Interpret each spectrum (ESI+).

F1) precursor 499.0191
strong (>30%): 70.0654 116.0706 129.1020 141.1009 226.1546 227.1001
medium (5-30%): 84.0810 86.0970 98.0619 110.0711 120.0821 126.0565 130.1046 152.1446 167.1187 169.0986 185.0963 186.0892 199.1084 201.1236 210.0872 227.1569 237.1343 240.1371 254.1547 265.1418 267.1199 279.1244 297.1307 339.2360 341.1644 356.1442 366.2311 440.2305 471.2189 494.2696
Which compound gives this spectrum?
Small ions: 129.1020 C6H13N2O+, 116.0706 C5H10NO2+, 84.0810 C5H10N+, 70.0654 C4H8N+. No formula scored well. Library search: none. Eluted at 234 s.

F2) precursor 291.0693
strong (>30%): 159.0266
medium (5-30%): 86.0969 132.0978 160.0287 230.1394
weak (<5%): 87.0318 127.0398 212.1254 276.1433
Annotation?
Likely Inosine, O=c1nc[nH]c2c1ncn2C1OC(CO)C(O)C1O (C10H12N4O5, [M+Na]+). Likely class: Purine nucleosides. This ion alone may not settle the call. Eluted at 22 s.
Peaks:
  159.0266 = C5H4N4NaO+

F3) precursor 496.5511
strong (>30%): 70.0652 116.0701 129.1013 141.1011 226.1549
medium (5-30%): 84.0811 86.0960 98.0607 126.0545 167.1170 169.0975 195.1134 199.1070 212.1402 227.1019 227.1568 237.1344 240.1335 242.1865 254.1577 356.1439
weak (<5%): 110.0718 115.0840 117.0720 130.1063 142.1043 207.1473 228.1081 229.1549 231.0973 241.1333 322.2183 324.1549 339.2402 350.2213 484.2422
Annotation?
Small ions: 126.0545 C6H8NO2+, 116.0701 C5H10NO2+, 86.0960 C5H12N+, 84.0811 C5H10N+, 70.0652 C4H8N+. No formula scored well. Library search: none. Eluted at 228 s.

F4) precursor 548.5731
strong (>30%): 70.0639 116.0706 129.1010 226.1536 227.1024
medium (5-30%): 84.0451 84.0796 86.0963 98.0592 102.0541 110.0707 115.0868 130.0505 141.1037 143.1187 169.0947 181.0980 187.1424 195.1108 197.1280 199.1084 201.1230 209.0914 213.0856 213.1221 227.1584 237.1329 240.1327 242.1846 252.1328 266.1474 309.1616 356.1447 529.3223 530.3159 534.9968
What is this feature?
Small ions: 116.0706 C5H10NO2+, 115.0868 C5H11N2O+, 110.0707 C5H8N3+, 102.0541 C4H8NO2+, 86.0963 C5H12N+. No formula scored well. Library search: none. Eluted at 233 s.

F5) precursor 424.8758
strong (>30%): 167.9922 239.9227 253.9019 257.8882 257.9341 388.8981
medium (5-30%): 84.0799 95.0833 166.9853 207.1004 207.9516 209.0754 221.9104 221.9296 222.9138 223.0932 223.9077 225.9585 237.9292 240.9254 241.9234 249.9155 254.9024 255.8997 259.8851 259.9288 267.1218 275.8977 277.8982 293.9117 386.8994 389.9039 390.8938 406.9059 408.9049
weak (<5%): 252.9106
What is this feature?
Likely inorganic or metal-containing ion. Eluted at 263 s.

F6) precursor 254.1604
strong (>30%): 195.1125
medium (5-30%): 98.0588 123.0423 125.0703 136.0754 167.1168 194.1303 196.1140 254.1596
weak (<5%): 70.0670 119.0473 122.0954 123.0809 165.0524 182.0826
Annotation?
[M+H]+ of C11H19N5O2; a weak lead is Verpacamide A, NC(N)=NCCCC1NC(=O)C2CCCN2C1=O or something close to it. Eluted at 27 s.
Ranked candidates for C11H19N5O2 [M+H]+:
  Verpacamide A, NC(N)=NCCCC1NC(=O)C2CCCN2C1=O: 66%
  something else: 34%
Peaks:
  98.0588 = C5H8NO+
  125.0703 = C6H9N2O+
  136.0754 = C8H10NO+
  167.1168 = C9H15N2O+ loss of C2H5N3O
  195.1125 = C10H15N2O2+ loss of CH5N3
  254.1596 = C11H20N5O2+ (precursor)

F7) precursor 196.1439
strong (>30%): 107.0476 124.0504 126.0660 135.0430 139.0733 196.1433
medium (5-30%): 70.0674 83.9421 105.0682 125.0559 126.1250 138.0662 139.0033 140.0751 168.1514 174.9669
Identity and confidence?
Ion formula probably C10H18N3O+. This spectrum alone may not be enough to confirm it. Eluted at 247 s.
Ranked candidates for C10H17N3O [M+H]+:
  CCCCCC=C1C(=O)NC(=N)N1C (in silico): 9%
  4-[[methyl(pentyl)amino]methylidene]-1H-imidazol-5-one, CCCCCN(C)C=C1N=CNC1=O: 4%
  something else: 87%
Peaks:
  107.0476 = C5H5N3+•
  124.0504 = C5H6N3O+ loss of C5H12
  126.0660 = C5H8N3O+ loss of C5H10
  138.0662 = C6H8N3O+ loss of C4H10
  139.0733 = C6H9N3O+•
  196.1433 = C10H18N3O+ (precursor)

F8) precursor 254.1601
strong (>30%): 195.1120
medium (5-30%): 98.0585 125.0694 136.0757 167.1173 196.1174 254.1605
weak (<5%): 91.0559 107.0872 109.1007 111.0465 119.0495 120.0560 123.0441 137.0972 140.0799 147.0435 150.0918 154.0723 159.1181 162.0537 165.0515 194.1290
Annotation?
[M+H]+ of C11H19N5O2; a weak lead is Verpacamide A, NC(N)=NCCCC1NC(=O)C2CCCN2C1=O or something close to it. Eluted at 26 s.
Ranked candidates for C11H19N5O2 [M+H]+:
  Verpacamide A, NC(N)=NCCCC1NC(=O)C2CCCN2C1=O: 69%
  something else: 31%
Peaks:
  136.0757 = C8H10NO+
  167.1173 = C9H15N2O+ loss of C2H5N3O
  195.1120 = C10H15N2O2+ loss of CH5N3
  254.1605 = C11H20N5O2+ (precursor)

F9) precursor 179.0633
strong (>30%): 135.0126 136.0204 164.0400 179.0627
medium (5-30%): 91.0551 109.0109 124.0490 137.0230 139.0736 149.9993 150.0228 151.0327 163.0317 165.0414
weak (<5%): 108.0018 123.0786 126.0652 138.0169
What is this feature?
Tentatively N,N-dimethyl-1,3-benzothiazol-2-amine, CN(C)c1nc2ccccc2s1 (C9H10N2S, [M+H]+). Eluted at 202 s.
Ranked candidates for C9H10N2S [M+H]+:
  N,N-dimethyl-1,3-benzothiazol-2-amine, CN(C)c1nc2ccccc2s1: 66%
  something else: 34%
Peaks:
  109.0109 = C6H5S+ loss of C3H6N2
  135.0126 = C7H5NS+•
  136.0204 = C7H6NS+ loss of C2H5N
  151.0327 = C7H7N2S+ loss of C2H4
  163.0317 = C8H7N2S+ loss of CH4
  164.0400 = C8H8N2S+•
  179.0627 = C9H11N2S+ (precursor)

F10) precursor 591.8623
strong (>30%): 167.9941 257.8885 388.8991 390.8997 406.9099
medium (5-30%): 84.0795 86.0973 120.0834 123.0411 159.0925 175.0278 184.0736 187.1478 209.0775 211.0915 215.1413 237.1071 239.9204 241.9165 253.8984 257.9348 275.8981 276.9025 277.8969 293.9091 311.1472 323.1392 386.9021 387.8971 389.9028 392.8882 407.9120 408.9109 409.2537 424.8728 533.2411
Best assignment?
Likely inorganic or metal-containing ion. Eluted at 269 s.

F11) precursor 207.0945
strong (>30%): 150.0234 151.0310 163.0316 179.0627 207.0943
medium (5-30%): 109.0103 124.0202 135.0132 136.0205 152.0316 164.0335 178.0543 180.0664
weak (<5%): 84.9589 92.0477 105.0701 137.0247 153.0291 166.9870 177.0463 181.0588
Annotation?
Tentatively N,N-diethyl-1,3-benzothiazol-2-amine, CCN(CC)c1nc2ccccc2s1 (C11H14N2S, [M+H]+). Eluted at 271 s.
Ranked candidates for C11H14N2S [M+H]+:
  N,N-diethyl-1,3-benzothiazol-2-amine, CCN(CC)c1nc2ccccc2s1: 66%
  something else: 34%
Peaks:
  109.0103 = C6H5S+ loss of C5H10N2
  124.0202 = C6H6NS+ loss of C5H9N
  136.0205 = C7H6NS+ loss of C4H9N
  150.0234 = C7H6N2S+•
  151.0310 = C7H7N2S+ loss of C4H8
  163.0316 = C8H7N2S+ loss of C3H8
  178.0543 = C9H10N2S+•
  179.0627 = C9H11N2S+ loss of C2H4
  207.0943 = C11H15N2S+ (precursor)

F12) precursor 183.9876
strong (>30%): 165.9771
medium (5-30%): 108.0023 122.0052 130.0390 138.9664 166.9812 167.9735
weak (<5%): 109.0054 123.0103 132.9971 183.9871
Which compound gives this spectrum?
Tentatively 2-hydroxysulfanyl-1,3-benzothiazole, OSc1nc2ccccc2s1 (C7H5NOS2, [M+H]+). Eluted at 263 s.
Ranked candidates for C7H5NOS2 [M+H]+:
  2-hydroxysulfanyl-1,3-benzothiazole, OSc1nc2ccccc2s1: 60%
  something else: 40%
Peaks:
  108.0023 = C6H4S+•
  122.0052 = C6H4NS+ loss of CH2OS
  165.9771 = C7H4NS2+ loss of H2O
  183.9871 = C7H6NOS2+ (precursor)

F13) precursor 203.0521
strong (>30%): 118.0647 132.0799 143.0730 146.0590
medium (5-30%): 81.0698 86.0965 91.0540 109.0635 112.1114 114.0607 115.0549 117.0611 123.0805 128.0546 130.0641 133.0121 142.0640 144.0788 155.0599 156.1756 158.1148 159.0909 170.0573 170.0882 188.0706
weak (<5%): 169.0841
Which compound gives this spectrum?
Ion formula probably C6H12NaO6+. A better scan would help confirm this. Much of the strong signal is not assigned to this ion. Eluted at 19 s.

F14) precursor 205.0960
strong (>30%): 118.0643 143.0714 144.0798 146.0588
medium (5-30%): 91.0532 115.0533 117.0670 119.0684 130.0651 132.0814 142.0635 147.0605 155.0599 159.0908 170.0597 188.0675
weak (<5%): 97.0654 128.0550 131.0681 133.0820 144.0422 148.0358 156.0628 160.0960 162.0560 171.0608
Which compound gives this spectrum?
Likely Tryptophan, NC(Cc1c[nH]c2ccccc12)C(=O)O (C11H12N2O2, [M+H]+). Eluted at 51 s.
Ranked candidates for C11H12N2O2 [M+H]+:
  Tryptophan, NC(Cc1c[nH]c2ccccc12)C(=O)O: 71%
  something else: 29%
Peaks:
  91.0532 = C7H7+
  115.0533 = C9H7+ loss of C2H6N2O2
  118.0643 = C8H8N+ (*c1c[nH]c2ccccc12)
  130.0651 = C9H8N+ indolylmethyl (quinolinium)
  143.0714 = C10H9N+•
  144.0798 = C10H10N+ loss of CH3NO2
  146.0588 = C9H8NO+ loss of C2H5NO
  155.0599 = C10H7N2+ loss of CH6O2
  159.0908 = C10H11N2+ tryptophan immonium
  170.0597 = C11H8NO+ loss of H2O + NH3

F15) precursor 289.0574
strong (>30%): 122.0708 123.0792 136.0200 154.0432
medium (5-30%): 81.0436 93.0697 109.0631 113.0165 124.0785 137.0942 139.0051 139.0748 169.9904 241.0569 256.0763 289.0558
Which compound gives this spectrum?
Likely Cc1ncc(CSc2nc3ccccc3s2)c(N)n1 (C13H12N4S2, [M+H]+). Eluted at 243 s.
Ranked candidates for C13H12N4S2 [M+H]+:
  Cc1ncc(CSc2nc3ccccc3s2)c(N)n1: 73%
  something else: 27%
Peaks:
  81.0436 = C4H5N2+
  93.0697 = C7H9+
  113.0165 = C4H5N2S+
  122.0708 = C6H8N3+ (*Cc1cnc(C)nc1N)
  123.0792 = C6H9N3+•
  136.0200 = C7H6NS+ (*c1nc2ccccc2s1)
  154.0432 = C6H8N3S+ (*SCc1cnc(C)nc1N)
  256.0763 = C13H12N4S+•
  289.0558 = C13H13N4S2+ (precursor)

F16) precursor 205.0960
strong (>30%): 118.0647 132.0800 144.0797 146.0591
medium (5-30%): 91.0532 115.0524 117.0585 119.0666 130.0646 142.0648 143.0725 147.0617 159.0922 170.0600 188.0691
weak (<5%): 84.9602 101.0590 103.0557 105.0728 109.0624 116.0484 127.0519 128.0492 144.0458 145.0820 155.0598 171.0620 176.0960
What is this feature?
Likely Tryptophan, NC(Cc1c[nH]c2ccccc12)C(=O)O (C11H12N2O2, [M+H]+). Likely class: Indoles and derivatives. Eluted at 50 s.
Ranked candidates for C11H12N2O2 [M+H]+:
  Tryptophan, NC(Cc1c[nH]c2ccccc12)C(=O)O: 72%
  something else: 28%
Peaks:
  91.0532 = C7H7+
  118.0647 = C8H8N+ (*c1c[nH]c2ccccc12)
  130.0646 = C9H8N+ indolylmethyl (quinolinium)
  132.0800 = C9H10N+ (*Cc1c[nH]c2ccccc12)
  142.0648 = C10H8N+ loss of CH5NO2
  143.0725 = C10H9N+•
  144.0797 = C10H10N+ loss of CH3NO2
  146.0591 = C9H8NO+ loss of C2H5NO
  170.0600 = C11H8NO+ loss of H2O + NH3
  188.0691 = C11H10NO2+ loss of NH3

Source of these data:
Source given for the study: food metagenome
MS platform: maXis
Preparation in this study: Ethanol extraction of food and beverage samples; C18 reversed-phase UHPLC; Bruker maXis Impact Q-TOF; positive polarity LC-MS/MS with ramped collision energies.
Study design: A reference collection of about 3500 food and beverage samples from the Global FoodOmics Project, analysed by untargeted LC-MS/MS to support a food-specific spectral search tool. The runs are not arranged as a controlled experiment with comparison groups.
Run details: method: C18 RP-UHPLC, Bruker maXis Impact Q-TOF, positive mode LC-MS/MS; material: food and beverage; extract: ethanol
Project: Global Foodomics dataset 3500
Tags: food
